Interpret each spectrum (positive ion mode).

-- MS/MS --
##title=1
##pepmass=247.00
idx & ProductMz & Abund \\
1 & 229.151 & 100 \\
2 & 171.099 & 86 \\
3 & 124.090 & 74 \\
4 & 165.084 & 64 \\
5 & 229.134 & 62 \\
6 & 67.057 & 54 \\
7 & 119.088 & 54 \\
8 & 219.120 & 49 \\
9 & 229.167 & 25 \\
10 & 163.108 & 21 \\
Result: Reads as inorganic or metal-containing ion. A better scan would help confirm this. RT = 14.0 min

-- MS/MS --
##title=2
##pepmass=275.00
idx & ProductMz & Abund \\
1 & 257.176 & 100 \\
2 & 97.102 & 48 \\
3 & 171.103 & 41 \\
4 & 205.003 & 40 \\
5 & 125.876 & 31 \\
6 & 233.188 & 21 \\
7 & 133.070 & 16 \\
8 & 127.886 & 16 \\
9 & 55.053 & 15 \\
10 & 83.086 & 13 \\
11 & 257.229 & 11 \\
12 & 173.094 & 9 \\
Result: Reads as inorganic or metal-containing ion. A better scan would help confirm this. RT = 14.0 min

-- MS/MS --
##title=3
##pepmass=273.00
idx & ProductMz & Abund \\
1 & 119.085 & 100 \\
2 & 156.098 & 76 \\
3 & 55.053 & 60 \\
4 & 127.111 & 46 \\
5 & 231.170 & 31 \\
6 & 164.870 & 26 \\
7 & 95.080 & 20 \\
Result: Reads as inorganic or metal-containing ion. A better scan would help confirm this. RT = 14.0 min

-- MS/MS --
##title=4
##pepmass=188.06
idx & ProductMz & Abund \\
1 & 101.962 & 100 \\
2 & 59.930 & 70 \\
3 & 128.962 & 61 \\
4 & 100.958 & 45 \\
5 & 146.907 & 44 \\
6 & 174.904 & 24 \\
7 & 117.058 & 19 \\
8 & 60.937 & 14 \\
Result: Reads as inorganic or metal-containing ion. RT = 14.0 min

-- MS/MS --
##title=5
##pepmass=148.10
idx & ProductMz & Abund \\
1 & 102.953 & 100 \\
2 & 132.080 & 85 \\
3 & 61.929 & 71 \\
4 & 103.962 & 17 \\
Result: Reads as inorganic or metal-containing ion. A better scan would help confirm this. RT = 14.0 min

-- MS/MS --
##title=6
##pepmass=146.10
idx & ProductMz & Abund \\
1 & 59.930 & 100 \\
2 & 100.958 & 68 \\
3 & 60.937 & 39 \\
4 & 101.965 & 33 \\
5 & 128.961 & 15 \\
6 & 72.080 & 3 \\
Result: Reads as inorganic or metal-containing ion. RT = 14.0 min

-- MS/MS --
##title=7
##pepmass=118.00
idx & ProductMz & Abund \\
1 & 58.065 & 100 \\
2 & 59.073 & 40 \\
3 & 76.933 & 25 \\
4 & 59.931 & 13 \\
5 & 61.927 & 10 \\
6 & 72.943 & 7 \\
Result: Reads as inorganic or metal-containing ion. A better scan would help confirm this. RT = 14.1 min

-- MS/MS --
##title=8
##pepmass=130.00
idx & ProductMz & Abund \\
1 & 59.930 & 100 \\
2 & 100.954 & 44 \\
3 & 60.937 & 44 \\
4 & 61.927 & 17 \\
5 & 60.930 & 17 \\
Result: Reads as inorganic or metal-containing ion. RT = 14.1 min

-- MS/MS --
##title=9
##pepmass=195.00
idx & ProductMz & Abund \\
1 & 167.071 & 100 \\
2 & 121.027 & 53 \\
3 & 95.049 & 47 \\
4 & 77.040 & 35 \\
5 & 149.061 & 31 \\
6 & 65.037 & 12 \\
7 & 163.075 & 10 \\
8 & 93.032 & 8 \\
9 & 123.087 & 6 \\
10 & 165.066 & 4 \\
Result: No formula scored well. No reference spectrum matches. RT = 14.1 min

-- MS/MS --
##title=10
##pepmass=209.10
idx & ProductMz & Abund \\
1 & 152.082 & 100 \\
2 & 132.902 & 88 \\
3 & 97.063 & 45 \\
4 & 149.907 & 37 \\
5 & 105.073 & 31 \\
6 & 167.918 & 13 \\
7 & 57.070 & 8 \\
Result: Reads as inorganic or metal-containing ion. A better scan would help confirm this. RT = 14.1 min

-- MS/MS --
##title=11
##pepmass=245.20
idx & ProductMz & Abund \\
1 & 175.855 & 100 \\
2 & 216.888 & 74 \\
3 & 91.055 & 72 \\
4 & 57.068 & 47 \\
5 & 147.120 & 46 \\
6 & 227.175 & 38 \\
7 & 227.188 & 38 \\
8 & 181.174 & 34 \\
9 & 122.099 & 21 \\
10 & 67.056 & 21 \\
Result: Reads as inorganic or metal-containing ion. A better scan would help confirm this. RT = 14.1 min

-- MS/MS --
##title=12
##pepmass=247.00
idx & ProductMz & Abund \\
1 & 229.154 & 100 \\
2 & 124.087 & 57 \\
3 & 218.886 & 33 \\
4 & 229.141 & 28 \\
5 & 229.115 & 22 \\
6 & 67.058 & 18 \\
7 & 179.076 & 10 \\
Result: Reads as inorganic or metal-containing ion. A better scan would help confirm this. RT = 14.1 min

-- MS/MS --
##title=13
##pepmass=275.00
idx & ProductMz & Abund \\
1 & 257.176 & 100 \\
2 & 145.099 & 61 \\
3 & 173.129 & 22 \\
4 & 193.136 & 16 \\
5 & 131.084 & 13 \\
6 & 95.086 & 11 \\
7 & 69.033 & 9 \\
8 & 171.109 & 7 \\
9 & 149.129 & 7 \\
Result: Reads as inorganic or metal-containing ion. A better scan would help confirm this. RT = 14.1 min

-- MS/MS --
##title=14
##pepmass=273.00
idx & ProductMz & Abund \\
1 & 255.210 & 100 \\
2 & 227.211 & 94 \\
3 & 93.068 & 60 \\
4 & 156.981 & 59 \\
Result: Reads as inorganic or metal-containing ion. A better scan would help confirm this. RT = 14.1 min

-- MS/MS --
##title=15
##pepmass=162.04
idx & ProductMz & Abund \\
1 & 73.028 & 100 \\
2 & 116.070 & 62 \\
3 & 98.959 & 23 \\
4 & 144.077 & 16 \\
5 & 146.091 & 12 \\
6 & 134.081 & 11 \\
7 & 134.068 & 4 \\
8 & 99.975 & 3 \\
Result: No formula scored well. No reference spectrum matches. RT = 14.1 min

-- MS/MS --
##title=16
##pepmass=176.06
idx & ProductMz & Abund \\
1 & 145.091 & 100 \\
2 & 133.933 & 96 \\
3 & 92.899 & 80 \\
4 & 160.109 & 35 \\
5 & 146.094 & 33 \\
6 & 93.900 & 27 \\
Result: Reads as inorganic or metal-containing ion. A better scan would help confirm this. RT = 14.1 min

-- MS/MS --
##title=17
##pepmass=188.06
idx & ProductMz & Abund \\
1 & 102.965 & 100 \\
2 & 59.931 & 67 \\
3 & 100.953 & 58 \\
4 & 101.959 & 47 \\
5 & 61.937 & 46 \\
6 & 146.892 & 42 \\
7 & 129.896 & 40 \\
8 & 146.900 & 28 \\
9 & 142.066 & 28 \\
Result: Reads as inorganic or metal-containing ion. RT = 14.1 min

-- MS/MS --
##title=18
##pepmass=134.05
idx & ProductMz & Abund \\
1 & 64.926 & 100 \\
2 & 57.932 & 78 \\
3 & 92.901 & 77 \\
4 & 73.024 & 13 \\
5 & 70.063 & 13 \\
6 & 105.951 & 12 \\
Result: Reads as inorganic or metal-containing ion. RT = 14.1 min

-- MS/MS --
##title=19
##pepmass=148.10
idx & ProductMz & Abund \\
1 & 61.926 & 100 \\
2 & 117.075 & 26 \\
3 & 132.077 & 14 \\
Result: Reads as inorganic or metal-containing ion. A better scan would help confirm this. RT = 14.1 min

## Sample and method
Source: Mus musculus
MS platform: ABI Sciex 5600 TripleTOF
Preparation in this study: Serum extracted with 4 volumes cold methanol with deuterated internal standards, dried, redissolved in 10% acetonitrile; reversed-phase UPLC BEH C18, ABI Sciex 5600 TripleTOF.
Sample: treatment: none (chow diet); genotype: wild type; material: serum; chromatography: Reversed phase; ACQUITY UPLC BEH C18 (100 x 2.1mm,1.7um)
Project: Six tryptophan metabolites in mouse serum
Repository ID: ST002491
